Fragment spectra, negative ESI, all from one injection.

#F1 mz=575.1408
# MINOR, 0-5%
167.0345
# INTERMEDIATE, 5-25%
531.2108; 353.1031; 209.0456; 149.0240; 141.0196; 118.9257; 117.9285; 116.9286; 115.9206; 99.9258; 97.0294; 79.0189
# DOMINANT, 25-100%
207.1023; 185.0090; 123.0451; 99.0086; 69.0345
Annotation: Ranked ion formulas (unconfirmed): C27H27O14-, score 0.51; C28H23N4O10-, score 0.12. The first would be C27H28O14 as [M-H]-. Under C27H27O14-: main product ions: 353.1031 C20H17O6-, 209.0456 C10H9O5-, 207.1023 C12H15O3-, 185.0090 C7H5O6-, 167.0345 C8H7O4-, 149.0240 C8H5O3-, 141.0196 C6H5O4-, 123.0451 C7H7O2-, 99.0086 C4H3O3-, 97.0294 C5H5O2-, 79.0189 C5H3O-, 69.0345 C4H5O-. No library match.

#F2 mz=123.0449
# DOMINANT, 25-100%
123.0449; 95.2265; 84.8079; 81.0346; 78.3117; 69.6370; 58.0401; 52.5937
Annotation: Ion formula C7H7O2-; adduct and structure open. Possibly formed in the source. Some main peaks are unassigned, so the spectrum may be mixed.

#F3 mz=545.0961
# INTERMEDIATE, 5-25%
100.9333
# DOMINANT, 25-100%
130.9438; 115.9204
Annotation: Reads as inorganic or metal-containing ion. Confidence 0.65.

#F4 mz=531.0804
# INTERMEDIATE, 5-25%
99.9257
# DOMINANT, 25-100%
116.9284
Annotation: Reads as inorganic or metal-containing ion. Confidence 0.65.

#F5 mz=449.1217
# MINOR, 0-5%
139.1126 [C9H15O-]; 135.0450 [C8H7O2-]
# INTERMEDIATE, 5-25%
369.1549 [C18H25O8- loss of CHClO2]; 287.0497; 163.1126 [C11H15O-]; 151.0032; 101.0606 [C5H9O2-]; 85.0293 [C4H5O2-]; 81.0345 [C5H5O-]
# DOMINANT, 25-100%
207.1024 [C12H15O3-]; 191.0558 [C7H11O6-]; 123.0449 [C7H7O2-]
Annotation: Likely formula C19H26O10 ([M+Cl]-, ion C19H26ClO10-). This ion alone may not settle the call. Confidence 0.86.

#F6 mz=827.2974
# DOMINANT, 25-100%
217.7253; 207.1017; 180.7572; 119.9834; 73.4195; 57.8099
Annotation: Ion formula C38H51O20-; adduct and structure open. This ion alone may not settle the call. Some main peaks are unassigned, so the spectrum may be mixed.

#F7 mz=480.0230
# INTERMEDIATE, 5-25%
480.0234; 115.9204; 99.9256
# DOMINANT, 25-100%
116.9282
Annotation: Reads as inorganic or metal-containing ion. Confidence 0.80.

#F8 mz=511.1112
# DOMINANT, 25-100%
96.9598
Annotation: Ranked ion formulas (unconfirmed): C19H27O14S-, score 0.11. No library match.

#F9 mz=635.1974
# INTERMEDIATE, 5-25%
623.0165; 432.5017; 283.0963 [C17H15O4-]; 179.0338 [C9H7O4-]
# DOMINANT, 25-100%
635.1985 [C30H35O15- (precursor)]; 489.1376; 268.0730 [C16H12O4-•]; 218.2715; 193.0503 [C10H9O4-]; 175.0394 [C10H7O3-]; 161.0245 [C9H5O3-]; 160.0159; 151.0394 [C8H7O3-]; 150.0322 [C8H6O3-•]; 134.0373 [C8H6O2-•]; 123.0451 [C7H7O2-]
Annotation: Likely formula C30H36O15 ([M-H]-, ion C30H35O15-). Confidence 0.88.
Structure candidates for C30H36O15 [M-H]-, most likely first: 3''-O-methylcrenatoside, COc1cc(C=CC(=O)OC2C(CO)OC3OCC(c4ccc(O)c(O)c4)OC3C2OC2OC(C)C(O)C(O)C2O)ccc1O: 0.13; something else: 0.87

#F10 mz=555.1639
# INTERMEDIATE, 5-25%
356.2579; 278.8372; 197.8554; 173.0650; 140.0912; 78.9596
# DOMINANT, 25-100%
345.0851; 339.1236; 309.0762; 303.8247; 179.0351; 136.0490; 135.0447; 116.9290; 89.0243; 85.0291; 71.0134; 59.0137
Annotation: Fragments with one fitting formula: 89.0243 C3H5O3-, 85.0291 C4H5O2-, 71.0134 C3H3O2-, 59.0137 C2H3O2-. Commonly read as 89.0243 (lactate), though other structures fit. Ranked ion formulas (unconfirmed): C24H31N2O11S-, score 0.17. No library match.

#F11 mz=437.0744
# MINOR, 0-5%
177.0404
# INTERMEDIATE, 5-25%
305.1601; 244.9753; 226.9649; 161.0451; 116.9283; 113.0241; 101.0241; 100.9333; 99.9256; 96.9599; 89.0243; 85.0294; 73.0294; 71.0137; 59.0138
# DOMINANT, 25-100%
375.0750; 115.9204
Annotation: Fragments with one fitting formula: 161.0451 C6H9O5-, 113.0241 C5H5O3-, 101.0241 C4H5O3-, 89.0243 C3H5O3-, 85.0294 C4H5O2-, 73.0294 C3H5O2-, 71.0137 C3H3O2-, 59.0138 C2H3O2-. No confident formula. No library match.

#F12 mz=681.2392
# INTERMEDIATE, 5-25%
666.0131; 520.2071; 427.1813 [C17H31O12-]; 179.0343 [C9H7O4-]; 163.1120 [C11H15O-]; 99.0092 [C4H3O3-]; 89.0241 [C3H5O3-]; 71.0138 [C3H3O2-]
# DOMINANT, 25-100%
519.2089 [C23H35O13- loss of C9H6O3]; 161.0238 [C9H5O3-]; 135.0450 [C8H7O2-]; 133.0291 [C8H5O2-]; 59.0139 [C2H3O2-]
Annotation: Ion formula probably C32H41O16-. Confidence 0.90.

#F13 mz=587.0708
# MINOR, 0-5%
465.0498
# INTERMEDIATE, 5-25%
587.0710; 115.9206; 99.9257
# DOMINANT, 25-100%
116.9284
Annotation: Reads as inorganic or metal-containing ion. Confidence 0.65.

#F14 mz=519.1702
# INTERMEDIATE, 5-25%
399.1289 [C18H23O10- loss of C4H8O4]; 381.1193 [C18H21O9- loss of C4H10O5]; 339.1080 [C16H19O8- loss of C6H12O6]; 267.0869 [C13H15O6-]; 249.0767 [C13H13O5-]; 237.0766 [C12H13O5-]; 209.0452 [C10H9O5-]; 195.0661 [C10H11O4-]; 167.0348 [C8H7O4-]; 151.0762 [C9H11O2-]; 125.0243 [C6H5O3-]; 111.0450 [C6H7O2-]; 99.0087 [C4H3O3-]; 89.0244 [C3H5O3-]; 71.0137 [C3H3O2-]; 59.0137 [C2H3O2-]
# DOMINANT, 25-100%
309.0977 [C15H17O7-]; 279.0869 [C14H15O6-]
Annotation: [M-H]- of C22H32O14; a weak lead is CCCC(=O)c1c(O)c(C2OC(CO)C(O)C(O)C2O)c(O)c(C2OC(CO)C(O)C(O)C2O)c1O or something close to it. Class: Organooxygen compounds. Confidence 0.50.
Structure candidates for C22H32O14 [M-H]-, most likely first: CCCC(=O)c1c(O)c(C2OC(CO)C(O)C(O)C2O)c(O)c(C2OC(CO)C(O)C(O)C2O)c1O: 0.18; something else: 0.82

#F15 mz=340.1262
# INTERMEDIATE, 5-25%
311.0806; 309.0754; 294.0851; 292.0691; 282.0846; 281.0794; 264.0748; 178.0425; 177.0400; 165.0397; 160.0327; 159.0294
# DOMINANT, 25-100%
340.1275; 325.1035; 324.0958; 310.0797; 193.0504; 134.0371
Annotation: Ion formula C20H19O5-; adduct and structure open. The selected precursor is its M+1 isotope peak.

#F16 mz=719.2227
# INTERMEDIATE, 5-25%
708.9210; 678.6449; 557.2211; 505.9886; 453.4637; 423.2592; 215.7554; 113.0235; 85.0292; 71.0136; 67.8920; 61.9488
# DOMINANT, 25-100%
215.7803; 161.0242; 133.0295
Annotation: Fragments with one fitting formula: 85.0292 C4H5O2-, 71.0136 C3H3O2-. No confident formula. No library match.

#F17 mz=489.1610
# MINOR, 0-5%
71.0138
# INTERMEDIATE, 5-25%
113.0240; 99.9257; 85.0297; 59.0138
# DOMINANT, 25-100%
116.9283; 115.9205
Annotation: Ion formula C21H29O13-; adduct and structure open. This ion alone may not settle the call. Some main peaks are unassigned, so the spectrum may be mixed.

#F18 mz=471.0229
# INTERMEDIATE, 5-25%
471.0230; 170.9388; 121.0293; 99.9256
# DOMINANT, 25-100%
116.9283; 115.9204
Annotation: Reads as inorganic or metal-containing ion. Confidence 0.80.

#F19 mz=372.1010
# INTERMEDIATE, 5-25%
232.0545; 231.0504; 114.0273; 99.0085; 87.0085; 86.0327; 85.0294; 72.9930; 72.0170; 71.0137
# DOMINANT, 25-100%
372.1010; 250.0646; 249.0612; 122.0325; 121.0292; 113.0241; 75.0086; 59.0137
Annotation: Ion formula C16H19O10-; adduct and structure open. The selected precursor is its M+1 isotope peak. Confidence 0.98.

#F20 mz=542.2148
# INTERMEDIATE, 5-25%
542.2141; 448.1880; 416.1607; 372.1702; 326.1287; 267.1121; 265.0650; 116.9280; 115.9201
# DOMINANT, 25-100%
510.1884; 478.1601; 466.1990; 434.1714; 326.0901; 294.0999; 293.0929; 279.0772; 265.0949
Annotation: Ion formula probably C22H37O15-. The selected precursor is its M+1 isotope peak.

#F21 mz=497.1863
# INTERMEDIATE, 5-25%
460.8360; 451.2173; 311.0988; 293.0907; 237.0856; 207.1006; 191.0547; 131.0349 [C5H7O4-]; 116.9281; 113.0970 [C7H13O-]
# DOMINANT, 25-100%
216.0799; 216.0547; 149.0452 [C5H9O5-]; 101.0241 [C4H5O3-]; 99.0084 [C4H3O3-]; 89.0242 [C3H5O3-]; 71.0137 [C3H3O2-]; 59.0137 [C2H3O2-]
Annotation: Ion formula probably C20H33O14-. Confidence 0.89.

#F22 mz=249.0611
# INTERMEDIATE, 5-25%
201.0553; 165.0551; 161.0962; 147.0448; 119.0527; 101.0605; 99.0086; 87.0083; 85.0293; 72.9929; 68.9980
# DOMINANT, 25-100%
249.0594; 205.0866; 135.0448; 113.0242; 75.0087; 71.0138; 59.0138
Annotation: Neutral losses: C6H10O5 to 87.0083, C6H12O6 to 68.9980. Fragments with one fitting formula: 113.0242 C5H5O3-, 101.0605 C5H9O2-, 99.0086 C4H3O3-, 87.0083 C3H3O3-, 85.0293 C4H5O2-, 75.0087 C2H3O3-, 72.9929 C2HO3-, 71.0138 C3H3O2-, 59.0138 C2H3O2-. Commonly read as 113.0242 (hexuronic acid or hexose fragment), though other structures fit. No confident formula. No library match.

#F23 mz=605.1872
# INTERMEDIATE, 5-25%
443.3110; 339.1237 [C20H19O5-]; 312.1005 [C18H16O5-•]; 309.0757 [C18H13O5-]; 297.0777; 267.0681; 241.0482; 161.0243 [C9H5O3-]; 145.0289 [C9H5O2-]; 135.0445 [C8H7O2-]; 99.9261; 59.0138 [C2H3O2-]
# DOMINANT, 25-100%
327.1242 [C19H19O5-]; 185.0095 [C7H5O6-]; 116.9283; 99.0085 [C4H3O3-]; 97.0292 [C5H5O2-]; 69.0346 [C4H5O-]
Annotation: Ion formula probably C29H33O14-. Confidence 0.67.

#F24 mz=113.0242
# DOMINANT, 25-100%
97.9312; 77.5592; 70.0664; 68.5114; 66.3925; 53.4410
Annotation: Ion formula probably C5H5O3-. This ion alone may not settle the call. Some main peaks are unassigned, so the spectrum may be mixed.

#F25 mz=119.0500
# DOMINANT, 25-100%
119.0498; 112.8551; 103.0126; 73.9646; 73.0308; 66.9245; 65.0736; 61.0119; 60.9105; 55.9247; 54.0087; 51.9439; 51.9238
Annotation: Ion formula C8H7O-; adduct and structure open. Possibly formed in the source. Some main peaks are unassigned, so the spectrum may be mixed.
